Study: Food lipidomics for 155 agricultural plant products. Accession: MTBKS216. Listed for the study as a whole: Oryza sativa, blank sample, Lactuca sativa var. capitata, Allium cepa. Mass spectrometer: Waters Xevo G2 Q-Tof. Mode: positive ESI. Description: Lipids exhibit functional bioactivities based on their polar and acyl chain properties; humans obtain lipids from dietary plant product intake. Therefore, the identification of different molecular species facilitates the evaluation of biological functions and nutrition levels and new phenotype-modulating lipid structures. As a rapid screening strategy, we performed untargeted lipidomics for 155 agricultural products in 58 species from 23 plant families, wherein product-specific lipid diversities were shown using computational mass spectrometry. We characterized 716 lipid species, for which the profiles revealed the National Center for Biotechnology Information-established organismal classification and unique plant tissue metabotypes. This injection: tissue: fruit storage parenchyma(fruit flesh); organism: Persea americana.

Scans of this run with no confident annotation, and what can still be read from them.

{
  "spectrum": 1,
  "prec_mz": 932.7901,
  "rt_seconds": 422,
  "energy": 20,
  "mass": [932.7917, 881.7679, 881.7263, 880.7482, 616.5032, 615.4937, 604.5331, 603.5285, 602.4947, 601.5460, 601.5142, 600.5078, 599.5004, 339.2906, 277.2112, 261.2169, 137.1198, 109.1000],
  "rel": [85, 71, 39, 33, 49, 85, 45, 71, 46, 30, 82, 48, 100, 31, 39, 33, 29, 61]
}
Best ion formula, uncertain: C57H106NO8+.

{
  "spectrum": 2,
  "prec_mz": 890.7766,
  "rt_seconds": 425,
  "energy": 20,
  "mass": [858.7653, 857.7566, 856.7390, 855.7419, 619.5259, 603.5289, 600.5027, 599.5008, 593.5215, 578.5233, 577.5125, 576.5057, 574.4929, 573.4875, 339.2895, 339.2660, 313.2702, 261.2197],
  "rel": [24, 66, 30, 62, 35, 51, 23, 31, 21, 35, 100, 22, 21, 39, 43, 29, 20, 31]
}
Composition C55H104NO7+; not identified further. Class: Glycerolipids.
Peak assignments: 856.7390: C54H98NO6+ loss of CH6O | 855.7419: C55H99O6+ loss of H2O + NH3 | 619.5259: C39H71O5+ | 574.4929: C37H66O4+• | 573.4875: C37H65O4+ | 339.2895: C21H39O3+ | 339.2660: C24H35O+ | 261.2197: C18H29O+

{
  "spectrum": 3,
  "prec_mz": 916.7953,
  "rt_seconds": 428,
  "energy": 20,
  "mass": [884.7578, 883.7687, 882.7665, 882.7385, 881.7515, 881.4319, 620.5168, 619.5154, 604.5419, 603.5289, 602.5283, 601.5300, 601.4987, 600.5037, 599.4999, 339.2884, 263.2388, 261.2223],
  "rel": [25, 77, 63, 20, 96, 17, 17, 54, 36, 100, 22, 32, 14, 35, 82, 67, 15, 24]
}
Best ion formula, uncertain: C57H106NO7+.

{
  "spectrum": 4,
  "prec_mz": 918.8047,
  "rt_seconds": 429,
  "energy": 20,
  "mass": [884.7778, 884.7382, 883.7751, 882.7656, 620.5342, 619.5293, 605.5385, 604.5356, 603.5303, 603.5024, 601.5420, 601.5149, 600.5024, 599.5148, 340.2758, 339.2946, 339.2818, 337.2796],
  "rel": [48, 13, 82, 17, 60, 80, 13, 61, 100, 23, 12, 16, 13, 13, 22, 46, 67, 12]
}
Best ion formula, uncertain: C57H108NO7+. Class: Glycerolipids.
Peak assignments: 884.7778: C57H104O6+• | 883.7751: C57H103O6+ loss of H2O + NH3 | 882.7656: C57H102O6+• | 620.5342: C39H72O5+• | 619.5293: C39H71O5+ | 603.5024: C38H67O5+ | 601.5420: C36H73O6+ | 340.2758: C24H36O+•

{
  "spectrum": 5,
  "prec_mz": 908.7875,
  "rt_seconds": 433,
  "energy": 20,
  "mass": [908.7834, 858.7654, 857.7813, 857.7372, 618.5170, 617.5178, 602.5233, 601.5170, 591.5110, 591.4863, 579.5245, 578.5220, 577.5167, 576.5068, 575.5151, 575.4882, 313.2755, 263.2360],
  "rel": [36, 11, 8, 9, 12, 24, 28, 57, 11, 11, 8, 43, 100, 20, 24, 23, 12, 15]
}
Best ion formula, uncertain: C55H106NO8+. A better scan would help confirm this.
Peak assignments: 908.7834: precursor | 577.5167: C37H69O4+ | 575.4882: C33H67O7+ | 313.2755: C19H37O3+ | 263.2360: C18H31O+

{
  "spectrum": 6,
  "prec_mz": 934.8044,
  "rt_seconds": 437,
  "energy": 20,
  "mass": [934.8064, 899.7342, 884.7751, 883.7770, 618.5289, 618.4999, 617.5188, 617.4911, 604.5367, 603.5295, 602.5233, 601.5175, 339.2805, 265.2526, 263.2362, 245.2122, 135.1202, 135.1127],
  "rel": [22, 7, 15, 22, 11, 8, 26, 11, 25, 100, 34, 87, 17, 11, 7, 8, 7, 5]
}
Composition C57H108NO8+; not identified further. Class: Glycerolipids. A better scan would help confirm this.
Peak assignments: 934.8064: precursor | 884.7751: C56H102NO6+ loss of CH6O2 | 618.5289: C35H72NO7+ | 601.5175: C39H69O4+ | 265.2526: C18H33O+ | 263.2362: C18H31O+ | 245.2122: C14H29O3+

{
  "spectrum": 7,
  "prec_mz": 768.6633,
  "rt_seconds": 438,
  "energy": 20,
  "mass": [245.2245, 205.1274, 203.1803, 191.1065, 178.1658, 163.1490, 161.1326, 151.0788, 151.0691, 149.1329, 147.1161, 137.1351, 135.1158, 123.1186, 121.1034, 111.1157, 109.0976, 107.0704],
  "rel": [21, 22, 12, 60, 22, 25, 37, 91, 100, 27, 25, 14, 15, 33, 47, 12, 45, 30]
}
Best ion formula, uncertain: C53H86NO2+. Some main peaks are unassigned, so the spectrum may be mixed.

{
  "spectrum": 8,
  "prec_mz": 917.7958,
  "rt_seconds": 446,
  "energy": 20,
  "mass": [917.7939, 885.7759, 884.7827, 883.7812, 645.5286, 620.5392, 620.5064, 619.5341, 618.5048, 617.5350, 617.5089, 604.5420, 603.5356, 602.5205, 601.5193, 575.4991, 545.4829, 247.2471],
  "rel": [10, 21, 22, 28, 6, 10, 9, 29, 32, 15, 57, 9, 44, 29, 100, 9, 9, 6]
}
Composition C57H106NO7+; not identified further. Class: Glycerolipids. The selected precursor is its M+1 isotope peak.
